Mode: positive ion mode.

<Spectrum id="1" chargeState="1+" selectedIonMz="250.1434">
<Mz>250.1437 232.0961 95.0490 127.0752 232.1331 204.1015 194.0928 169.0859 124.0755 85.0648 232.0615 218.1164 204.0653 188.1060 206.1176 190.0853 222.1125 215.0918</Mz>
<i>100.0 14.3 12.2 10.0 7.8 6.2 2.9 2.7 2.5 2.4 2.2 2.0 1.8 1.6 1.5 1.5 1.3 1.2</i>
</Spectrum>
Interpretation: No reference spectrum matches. No formula scored well. By mass alone: 127.0752 C7H11O2+, 124.0755 C7H10NO+, 95.0490 C6H7O+, 85.0648 C5H9O+. Retention time: 180 s.

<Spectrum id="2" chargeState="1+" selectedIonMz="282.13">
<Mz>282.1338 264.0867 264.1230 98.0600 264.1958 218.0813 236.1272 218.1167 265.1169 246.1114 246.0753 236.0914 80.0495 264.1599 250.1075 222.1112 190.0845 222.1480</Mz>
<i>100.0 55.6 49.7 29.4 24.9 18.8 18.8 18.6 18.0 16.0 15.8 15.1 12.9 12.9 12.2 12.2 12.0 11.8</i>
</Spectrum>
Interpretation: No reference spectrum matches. No formula scored well. By mass alone: 98.0600 C5H8NO+, 80.0495 C5H6N+. Retention time: 200 s.

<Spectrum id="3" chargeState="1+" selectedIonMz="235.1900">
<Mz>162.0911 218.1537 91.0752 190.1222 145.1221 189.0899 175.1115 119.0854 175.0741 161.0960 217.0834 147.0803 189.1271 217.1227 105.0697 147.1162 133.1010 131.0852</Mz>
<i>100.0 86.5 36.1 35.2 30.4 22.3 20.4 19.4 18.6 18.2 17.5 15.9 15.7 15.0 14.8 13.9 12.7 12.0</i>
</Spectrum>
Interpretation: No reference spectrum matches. No formula scored well. By mass alone: 145.1221 C8H17O2+, 91.0752 C4H11O2+. Retention time: 279 s.

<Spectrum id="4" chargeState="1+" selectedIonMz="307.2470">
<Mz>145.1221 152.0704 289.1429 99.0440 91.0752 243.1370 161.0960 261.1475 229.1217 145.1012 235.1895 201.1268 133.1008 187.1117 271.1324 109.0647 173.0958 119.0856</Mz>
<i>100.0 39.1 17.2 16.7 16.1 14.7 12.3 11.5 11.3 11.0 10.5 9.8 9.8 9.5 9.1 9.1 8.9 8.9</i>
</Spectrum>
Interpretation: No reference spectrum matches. No formula scored well. By mass alone: 145.1221 C8H17O2+, 119.0856 C9H11+, 99.0440 C5H7O2+, 91.0752 C4H11O2+. Retention time: 358 s.

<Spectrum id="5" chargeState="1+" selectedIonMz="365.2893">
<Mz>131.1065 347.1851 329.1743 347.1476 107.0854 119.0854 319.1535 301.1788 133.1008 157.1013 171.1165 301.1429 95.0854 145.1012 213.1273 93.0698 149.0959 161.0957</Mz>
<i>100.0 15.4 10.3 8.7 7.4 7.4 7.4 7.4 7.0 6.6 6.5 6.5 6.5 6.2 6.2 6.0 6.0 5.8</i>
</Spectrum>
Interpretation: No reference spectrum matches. No formula scored well. By mass alone: 157.1013 C12H13+, 149.0959 C10H13O+, 131.1065 C7H15O2+, 119.0854 C9H11+, 107.0854 C8H11+, 95.0854 C7H11+, 93.0698 C7H9+. Retention time: 402 s.

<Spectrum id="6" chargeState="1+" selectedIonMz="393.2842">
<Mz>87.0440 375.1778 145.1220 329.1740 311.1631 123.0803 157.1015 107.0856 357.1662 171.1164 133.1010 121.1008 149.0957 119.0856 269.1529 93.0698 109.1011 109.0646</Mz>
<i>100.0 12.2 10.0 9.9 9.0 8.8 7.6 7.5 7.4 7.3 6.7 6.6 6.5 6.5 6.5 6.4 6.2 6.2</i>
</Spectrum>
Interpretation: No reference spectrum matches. No formula scored well. By mass alone: 171.1164 C13H15+, 157.1015 C12H13+, 149.0957 C10H13O+, 145.1220 C8H17O2+, 123.0803 C8H11O+, 121.1008 C9H13+, 119.0856 C9H11+, 109.1011 C8H13+, 109.0646 C7H9O+, 107.0856 C8H11+, 93.0698 C7H9+, 87.0440 C4H7O2+. Retention time: 418 s.

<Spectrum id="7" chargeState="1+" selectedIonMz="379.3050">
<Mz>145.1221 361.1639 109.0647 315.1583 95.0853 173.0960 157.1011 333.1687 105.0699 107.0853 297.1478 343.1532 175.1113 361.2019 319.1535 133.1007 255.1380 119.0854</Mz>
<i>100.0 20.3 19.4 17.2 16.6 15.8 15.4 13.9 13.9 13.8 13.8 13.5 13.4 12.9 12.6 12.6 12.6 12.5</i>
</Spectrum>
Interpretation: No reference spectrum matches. No formula scored well. By mass alone: 157.1011 C12H13+, 145.1221 C8H17O2+, 119.0854 C9H11+, 109.0647 C7H9O+, 107.0853 C8H11+, 105.0699 C8H9+, 95.0853 C7H11+. Retention time: 427 s.

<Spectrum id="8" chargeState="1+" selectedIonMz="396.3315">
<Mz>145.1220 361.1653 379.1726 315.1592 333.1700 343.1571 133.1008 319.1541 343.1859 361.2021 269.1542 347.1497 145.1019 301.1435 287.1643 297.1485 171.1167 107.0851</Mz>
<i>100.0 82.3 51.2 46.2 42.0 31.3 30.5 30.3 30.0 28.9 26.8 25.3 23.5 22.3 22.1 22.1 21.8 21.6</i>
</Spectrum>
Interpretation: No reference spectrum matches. No formula scored well. By mass alone: 171.1167 C13H15+, 145.1220 C8H17O2+, 107.0851 C8H11+. Retention time: 428 s.

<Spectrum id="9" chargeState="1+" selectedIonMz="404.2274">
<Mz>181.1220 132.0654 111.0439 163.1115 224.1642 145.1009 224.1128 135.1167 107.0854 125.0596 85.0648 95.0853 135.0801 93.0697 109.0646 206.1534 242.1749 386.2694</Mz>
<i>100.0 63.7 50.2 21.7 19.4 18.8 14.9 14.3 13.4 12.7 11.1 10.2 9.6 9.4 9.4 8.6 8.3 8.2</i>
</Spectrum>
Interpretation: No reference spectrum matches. No formula scored well. By mass alone: 163.1115 C11H15O+, 135.1167 C10H15+, 135.0801 C9H11O+, 132.0654 C5H10NO3+, 125.0596 C7H9O2+, 111.0439 C6H7O2+, 109.0646 C7H9O+, 107.0854 C8H11+, 95.0853 C7H11+, 93.0697 C7H9+, 85.0648 C5H9O+. Retention time: 444 s.

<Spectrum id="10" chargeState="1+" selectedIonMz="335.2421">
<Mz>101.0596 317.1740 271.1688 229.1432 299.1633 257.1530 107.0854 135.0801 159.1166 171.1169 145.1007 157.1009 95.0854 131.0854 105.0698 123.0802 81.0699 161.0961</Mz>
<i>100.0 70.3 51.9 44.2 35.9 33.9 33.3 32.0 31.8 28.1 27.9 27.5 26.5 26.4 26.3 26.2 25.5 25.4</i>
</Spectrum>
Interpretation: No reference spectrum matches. No formula scored well. By mass alone: 159.1166 C12H15+, 135.0801 C9H11O+, 131.0854 C10H11+, 123.0802 C8H11O+, 107.0854 C8H11+, 105.0698 C8H9+, 101.0596 C5H9O2+, 95.0854 C7H11+, 81.0699 C6H9+. Retention time: 449 s.

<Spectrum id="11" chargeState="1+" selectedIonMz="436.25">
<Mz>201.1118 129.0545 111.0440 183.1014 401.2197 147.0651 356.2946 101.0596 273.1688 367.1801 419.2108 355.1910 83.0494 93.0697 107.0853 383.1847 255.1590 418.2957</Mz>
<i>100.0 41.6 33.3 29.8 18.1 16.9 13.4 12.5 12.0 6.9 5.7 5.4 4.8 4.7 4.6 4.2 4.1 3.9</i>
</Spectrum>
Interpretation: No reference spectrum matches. No formula scored well. By mass alone: 147.0651 C6H11O4+, 129.0545 C6H9O3+, 111.0440 C6H7O2+, 101.0596 C5H9O2+. Retention time: 453 s.

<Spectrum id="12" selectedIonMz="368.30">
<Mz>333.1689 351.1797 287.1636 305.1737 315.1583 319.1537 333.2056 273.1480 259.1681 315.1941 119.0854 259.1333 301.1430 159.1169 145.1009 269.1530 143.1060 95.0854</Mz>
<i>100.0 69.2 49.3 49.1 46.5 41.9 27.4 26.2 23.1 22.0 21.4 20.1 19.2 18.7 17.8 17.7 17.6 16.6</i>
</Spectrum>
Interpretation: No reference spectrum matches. No formula scored well. By mass alone: 159.1169 C12H15+, 119.0854 C9H11+, 95.0854 C7H11+. Retention time: 455 s.

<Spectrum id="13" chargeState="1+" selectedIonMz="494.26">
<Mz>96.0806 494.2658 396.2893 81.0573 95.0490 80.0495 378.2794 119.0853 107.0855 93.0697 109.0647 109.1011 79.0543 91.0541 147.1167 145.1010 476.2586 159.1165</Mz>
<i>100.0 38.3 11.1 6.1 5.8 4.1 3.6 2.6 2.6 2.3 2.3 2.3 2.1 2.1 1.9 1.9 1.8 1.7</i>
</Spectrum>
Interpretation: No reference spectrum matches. No formula scored well. By mass alone: 96.0806 C6H10N+, 95.0490 C6H7O+. Retention time: 461 s.

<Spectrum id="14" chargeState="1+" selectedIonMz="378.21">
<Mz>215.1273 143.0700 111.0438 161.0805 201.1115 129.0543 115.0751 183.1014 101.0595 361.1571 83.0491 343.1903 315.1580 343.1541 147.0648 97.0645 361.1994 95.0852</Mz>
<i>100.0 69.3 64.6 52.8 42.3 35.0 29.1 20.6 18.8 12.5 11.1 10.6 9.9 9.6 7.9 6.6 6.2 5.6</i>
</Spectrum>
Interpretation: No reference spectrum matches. No formula scored well. By mass alone: 143.0700 C7H11O3+, 129.0543 C6H9O3+, 115.0751 C6H11O2+, 111.0438 C6H7O2+, 101.0595 C5H9O2+, 97.0645 C6H9O+, 95.0852 C7H11+, 83.0491 C5H7O+. Retention time: 475 s.

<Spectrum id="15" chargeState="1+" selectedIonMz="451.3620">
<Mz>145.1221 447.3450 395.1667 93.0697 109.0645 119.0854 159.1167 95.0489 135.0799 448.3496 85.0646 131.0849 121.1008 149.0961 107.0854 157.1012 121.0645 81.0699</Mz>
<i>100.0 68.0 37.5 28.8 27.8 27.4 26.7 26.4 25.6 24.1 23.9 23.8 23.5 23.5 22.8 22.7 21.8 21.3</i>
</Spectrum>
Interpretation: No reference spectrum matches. No formula scored well. By mass alone: 159.1167 C12H15+, 157.1012 C12H13+, 149.0961 C10H13O+, 145.1221 C8H17O2+, 135.0799 C9H11O+, 131.0849 C10H11+, 121.1008 C9H13+, 121.0645 C8H9O+, 119.0854 C9H11+, 109.0645 C7H9O+, 107.0854 C8H11+, 95.0489 C6H7O+, 93.0697 C7H9+, 85.0646 C5H9O+, 81.0699 C6H9+. Retention time: 490 s.
